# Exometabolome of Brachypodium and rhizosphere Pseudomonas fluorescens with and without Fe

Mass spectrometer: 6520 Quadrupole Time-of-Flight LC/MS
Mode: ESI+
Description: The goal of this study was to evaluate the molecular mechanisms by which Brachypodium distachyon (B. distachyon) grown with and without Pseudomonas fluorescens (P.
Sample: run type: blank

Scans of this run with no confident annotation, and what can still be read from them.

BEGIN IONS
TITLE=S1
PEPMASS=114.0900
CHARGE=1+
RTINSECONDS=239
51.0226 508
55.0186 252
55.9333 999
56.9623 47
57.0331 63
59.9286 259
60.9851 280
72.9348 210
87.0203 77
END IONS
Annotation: Tentative composition C6H12NO+. A better scan would help confirm this. Some main peaks are unassigned, so the spectrum may be mixed.

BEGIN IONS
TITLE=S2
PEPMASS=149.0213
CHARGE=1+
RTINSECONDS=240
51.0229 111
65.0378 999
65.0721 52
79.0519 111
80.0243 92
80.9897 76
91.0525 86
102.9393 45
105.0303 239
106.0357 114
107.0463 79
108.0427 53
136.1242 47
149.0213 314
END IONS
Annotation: The ion is C8H5O3+. A better scan would help confirm this.
Assigned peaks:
  51.0229 C4H3+ loss of C4H2O3
  65.0378 C5H5+ loss of C3O3
  149.0213 C8H5O3+ precursor

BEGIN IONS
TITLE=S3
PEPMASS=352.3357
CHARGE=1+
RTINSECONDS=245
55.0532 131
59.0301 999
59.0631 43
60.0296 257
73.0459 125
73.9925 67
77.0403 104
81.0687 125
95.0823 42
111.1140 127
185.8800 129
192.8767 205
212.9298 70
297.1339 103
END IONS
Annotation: By mass alone: 81.0687 C6H9+, 55.0532 C4H7+.
